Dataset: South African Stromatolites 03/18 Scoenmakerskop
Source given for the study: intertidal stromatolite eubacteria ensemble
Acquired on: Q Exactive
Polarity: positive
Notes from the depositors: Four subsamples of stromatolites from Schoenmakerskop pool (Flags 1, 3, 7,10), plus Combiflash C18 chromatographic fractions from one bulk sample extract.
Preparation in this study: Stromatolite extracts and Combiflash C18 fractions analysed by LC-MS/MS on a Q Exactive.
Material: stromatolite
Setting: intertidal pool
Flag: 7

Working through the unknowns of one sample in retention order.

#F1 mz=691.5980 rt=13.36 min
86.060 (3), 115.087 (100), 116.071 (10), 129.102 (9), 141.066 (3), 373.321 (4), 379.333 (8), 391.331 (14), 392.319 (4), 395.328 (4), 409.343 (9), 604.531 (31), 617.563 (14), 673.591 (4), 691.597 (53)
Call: [M+H]+ of C42H78N2O5; a weak lead is CCCCCCCCC=CCCCCCCCC(=O)OC(C=CCCCCCCCCC)CCCCCCC(=O)NC(CCCN)C(=O)O or something close to it. Confidence 0.52.
Peak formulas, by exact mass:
115.087 = C5H11N2O+
116.071 = C5H10NO2+
129.102 = C6H13N2O+
379.333 = C23H43N2O2+
391.331 = C24H43N2O2+
395.328 = C23H43N2O3+
409.343 = C24H45N2O3+
604.531 = C38H70NO4+ (loss of C4H9NO)
617.563 = C39H73N2O3+ (loss of C3H6O2)
691.597 = precursor
Candidates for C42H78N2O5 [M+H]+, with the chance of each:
CCCCCCCCC=CCCCCCCCC(=O)OC(C=CCCCCCCCCC)CCCCCCC(=O)NC(CCCN)C(=O)O (39%)
CCCCCCCCC=CC(CCCCCCC(=O)NC(CCCN)C(=O)O)OC(=O)CCCCCCCC=CCCCCCCCCC (5%)
not listed (56%)

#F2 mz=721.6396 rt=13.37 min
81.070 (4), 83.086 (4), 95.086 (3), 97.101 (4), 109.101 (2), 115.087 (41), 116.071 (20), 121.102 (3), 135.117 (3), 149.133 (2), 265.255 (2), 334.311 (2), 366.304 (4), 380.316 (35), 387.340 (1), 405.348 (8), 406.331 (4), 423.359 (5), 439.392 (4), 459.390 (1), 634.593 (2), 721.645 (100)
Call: Fragments with one fitting formula: 135.117 C10H15+, 121.102 C9H13+, 116.071 C5H10NO2+, 115.087 C5H11N2O+, 97.101 C7H13+, 95.086 C7H11+, 83.086 C6H11+, 81.070 C6H9+.

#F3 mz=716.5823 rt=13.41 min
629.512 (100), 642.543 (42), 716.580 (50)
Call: Candidate ion formulas, none certain: C44H78NO6+ (score 0.81, explains 69%). Under C44H78NO6+: main product ions: 642.543 C41H72NO4+, 629.512 C40H69O5+.

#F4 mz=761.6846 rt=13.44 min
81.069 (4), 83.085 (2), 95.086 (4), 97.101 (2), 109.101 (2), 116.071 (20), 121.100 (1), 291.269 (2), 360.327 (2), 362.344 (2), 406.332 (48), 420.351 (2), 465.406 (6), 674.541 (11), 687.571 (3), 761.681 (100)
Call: Fragments with one fitting formula: 116.071 C5H10NO2+, 109.101 C8H13+, 95.086 C7H11+, 81.069 C6H9+.

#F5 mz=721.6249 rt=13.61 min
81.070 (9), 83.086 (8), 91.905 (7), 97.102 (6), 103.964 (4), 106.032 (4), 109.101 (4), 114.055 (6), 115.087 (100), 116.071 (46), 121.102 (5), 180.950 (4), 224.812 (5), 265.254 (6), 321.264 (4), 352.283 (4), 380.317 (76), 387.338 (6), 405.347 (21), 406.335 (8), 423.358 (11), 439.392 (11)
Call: Fragments with one fitting formula: 121.102 C9H13+, 116.071 C5H10NO2+, 115.087 C5H11N2O+, 114.055 C5H8NO2+, 97.102 C7H13+, 83.086 C6H11+, 81.070 C6H9+. Candidate ion formulas, none certain: C47H81N2O3+ (score 0.20, explains 84%).

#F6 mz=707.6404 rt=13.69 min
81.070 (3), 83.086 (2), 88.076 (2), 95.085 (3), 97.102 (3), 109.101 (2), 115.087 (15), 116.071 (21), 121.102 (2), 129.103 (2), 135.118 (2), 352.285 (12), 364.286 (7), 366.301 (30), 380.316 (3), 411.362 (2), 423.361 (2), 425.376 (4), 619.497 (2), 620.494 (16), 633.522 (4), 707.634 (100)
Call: Fragments with one fitting formula: 135.118 C10H15+, 129.103 C6H13N2O+, 121.102 C9H13+, 116.071 C5H10NO2+, 115.087 C5H11N2O+, 109.101 C8H13+, 97.102 C7H13+, 95.085 C7H11+, 88.076 C4H10NO+, 83.086 C6H11+, 81.070 C6H9+.

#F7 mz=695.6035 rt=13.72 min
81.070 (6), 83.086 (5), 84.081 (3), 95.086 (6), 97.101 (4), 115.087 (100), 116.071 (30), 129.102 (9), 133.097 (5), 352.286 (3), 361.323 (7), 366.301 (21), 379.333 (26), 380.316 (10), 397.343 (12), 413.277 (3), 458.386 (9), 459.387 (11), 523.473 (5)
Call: Fragments with one fitting formula: 133.097 C5H13N2O2+, 116.071 C5H10NO2+, 115.087 C5H11N2O+, 95.086 C7H11+, 83.086 C6H11+, 81.070 C6H9+. Candidate ion formulas, none certain: C40H79N4O5+ (score 0.10, explains 92%).
